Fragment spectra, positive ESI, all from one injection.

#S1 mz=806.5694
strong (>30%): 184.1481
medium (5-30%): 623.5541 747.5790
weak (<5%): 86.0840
Tentative composition C46H81NO8P+. Much of the strong signal is not assigned to this ion. Observed at 38.5 min.

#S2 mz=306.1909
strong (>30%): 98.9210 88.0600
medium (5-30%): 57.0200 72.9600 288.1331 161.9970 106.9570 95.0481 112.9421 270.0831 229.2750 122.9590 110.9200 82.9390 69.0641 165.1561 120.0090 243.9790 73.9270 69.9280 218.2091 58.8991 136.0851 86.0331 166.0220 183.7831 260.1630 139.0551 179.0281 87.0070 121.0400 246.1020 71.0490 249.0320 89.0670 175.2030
No confident formula. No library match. Observed at 38.5 min.

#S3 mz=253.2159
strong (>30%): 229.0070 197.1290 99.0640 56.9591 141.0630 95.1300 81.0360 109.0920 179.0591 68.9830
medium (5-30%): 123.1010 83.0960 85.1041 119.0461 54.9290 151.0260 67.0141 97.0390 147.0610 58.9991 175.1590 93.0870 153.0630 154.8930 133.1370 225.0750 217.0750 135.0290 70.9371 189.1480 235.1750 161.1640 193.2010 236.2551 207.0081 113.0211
No confident formula. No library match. Observed at 38.5 min.

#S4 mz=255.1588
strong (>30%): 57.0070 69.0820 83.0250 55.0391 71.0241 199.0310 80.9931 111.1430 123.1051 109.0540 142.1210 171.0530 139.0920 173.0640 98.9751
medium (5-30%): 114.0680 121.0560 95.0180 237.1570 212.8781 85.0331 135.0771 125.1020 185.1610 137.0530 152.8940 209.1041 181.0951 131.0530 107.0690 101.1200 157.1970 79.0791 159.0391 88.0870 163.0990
No confident formula. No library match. Observed at 38.4 min.

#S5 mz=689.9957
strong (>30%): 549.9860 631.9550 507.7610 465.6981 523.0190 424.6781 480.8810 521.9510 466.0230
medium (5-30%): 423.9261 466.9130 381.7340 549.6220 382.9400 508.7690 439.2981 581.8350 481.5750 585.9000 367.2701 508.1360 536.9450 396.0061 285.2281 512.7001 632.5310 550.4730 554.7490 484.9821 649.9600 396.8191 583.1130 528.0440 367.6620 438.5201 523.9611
Reads as inorganic or metal-containing ion. Observed at 38.5 min.

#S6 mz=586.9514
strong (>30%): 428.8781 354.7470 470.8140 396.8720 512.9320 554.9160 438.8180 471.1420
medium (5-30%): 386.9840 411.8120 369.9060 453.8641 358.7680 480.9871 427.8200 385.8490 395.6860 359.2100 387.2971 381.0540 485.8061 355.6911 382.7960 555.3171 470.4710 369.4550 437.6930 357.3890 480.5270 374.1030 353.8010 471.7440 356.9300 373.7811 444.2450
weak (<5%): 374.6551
Reads as inorganic or metal-containing ion. Observed at 38.4 min.

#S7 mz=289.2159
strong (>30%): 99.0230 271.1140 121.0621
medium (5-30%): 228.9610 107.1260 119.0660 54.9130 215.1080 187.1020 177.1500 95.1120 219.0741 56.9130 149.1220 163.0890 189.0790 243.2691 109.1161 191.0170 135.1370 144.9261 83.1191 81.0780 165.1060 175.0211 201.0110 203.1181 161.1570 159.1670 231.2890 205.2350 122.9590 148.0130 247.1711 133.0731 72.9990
Tentative composition C19H29O2+. Much of the strong signal is not assigned to this ion. Observed at 38.4 min.

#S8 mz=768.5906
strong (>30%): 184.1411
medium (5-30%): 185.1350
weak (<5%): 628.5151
Ion formula C44H83NO7P+; adduct and structure open. A better scan would help confirm this. Much of the strong signal is not assigned to this ion. Observed at 38.4 min.

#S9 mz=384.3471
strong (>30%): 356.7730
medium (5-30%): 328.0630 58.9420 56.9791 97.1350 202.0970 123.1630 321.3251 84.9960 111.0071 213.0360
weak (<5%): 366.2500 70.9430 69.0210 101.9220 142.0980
Tentative composition C23H46NO3+. Much of the strong signal is not assigned to this ion. Observed at 38.4 min.

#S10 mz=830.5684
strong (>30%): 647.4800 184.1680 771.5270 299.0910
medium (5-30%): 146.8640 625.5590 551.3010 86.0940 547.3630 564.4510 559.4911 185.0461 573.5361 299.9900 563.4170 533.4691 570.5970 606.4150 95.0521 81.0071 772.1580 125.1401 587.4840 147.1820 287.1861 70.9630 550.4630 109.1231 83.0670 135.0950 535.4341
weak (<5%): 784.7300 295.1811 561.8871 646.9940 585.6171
A weak lead: PC 38:5, C46H82NO8P, [M+Na]+. Another ion of the same compound would help confirm this. Observed at 38.6 min.

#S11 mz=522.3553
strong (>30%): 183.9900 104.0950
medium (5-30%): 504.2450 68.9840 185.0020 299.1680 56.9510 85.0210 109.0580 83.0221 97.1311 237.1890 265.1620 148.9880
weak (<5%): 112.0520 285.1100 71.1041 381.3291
Tentative composition C26H53NO7P+. A better scan would help confirm this. Much of the strong signal is not assigned to this ion. Observed at 38.4 min.

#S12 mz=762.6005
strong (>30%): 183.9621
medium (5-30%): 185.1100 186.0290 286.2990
Tentative composition C42H85NO8P+. Observed at 38.4 min.

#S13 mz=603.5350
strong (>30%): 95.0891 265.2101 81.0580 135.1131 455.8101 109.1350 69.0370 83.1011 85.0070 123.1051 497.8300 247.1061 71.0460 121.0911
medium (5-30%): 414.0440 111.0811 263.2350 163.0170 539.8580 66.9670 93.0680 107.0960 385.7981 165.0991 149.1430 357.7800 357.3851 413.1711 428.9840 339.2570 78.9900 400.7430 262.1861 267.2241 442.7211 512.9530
Tentative composition C39H71O4+. Observed at 38.6 min.

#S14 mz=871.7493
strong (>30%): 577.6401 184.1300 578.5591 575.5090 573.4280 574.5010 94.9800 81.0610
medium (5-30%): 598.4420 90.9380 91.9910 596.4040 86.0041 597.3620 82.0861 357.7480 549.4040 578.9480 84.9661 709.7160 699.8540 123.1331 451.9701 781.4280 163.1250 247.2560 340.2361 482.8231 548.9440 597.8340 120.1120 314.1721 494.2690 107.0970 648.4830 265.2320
Tentative composition C54H99N2O6+. Another ion of the same compound would help confirm this. Much of the strong signal is not assigned to this ion. Observed at 38.6 min.

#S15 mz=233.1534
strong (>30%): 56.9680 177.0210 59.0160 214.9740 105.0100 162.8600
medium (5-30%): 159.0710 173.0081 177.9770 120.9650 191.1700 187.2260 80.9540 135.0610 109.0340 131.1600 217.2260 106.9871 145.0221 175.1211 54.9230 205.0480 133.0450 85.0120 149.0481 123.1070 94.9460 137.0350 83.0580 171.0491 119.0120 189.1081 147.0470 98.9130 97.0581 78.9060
No confident formula. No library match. Observed at 38.6 min.

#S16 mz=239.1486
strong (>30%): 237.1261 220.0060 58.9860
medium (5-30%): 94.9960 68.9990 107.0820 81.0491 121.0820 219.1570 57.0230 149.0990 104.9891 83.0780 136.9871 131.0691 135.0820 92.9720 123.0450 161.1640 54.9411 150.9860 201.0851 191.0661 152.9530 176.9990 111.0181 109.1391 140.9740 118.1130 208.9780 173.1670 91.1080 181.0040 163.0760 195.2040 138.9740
No confident formula. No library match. Observed at 38.4 min.

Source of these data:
Species: Homo sapiens
Mass spectrometer: Orbitrap Eclipse
Material: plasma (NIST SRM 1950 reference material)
Method: MS/MS in quadrupole linear ion trap
Data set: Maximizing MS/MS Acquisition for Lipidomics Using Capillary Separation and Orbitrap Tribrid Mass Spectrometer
Tags: lipidomics, nanoLC, tribrid instrument
MassIVE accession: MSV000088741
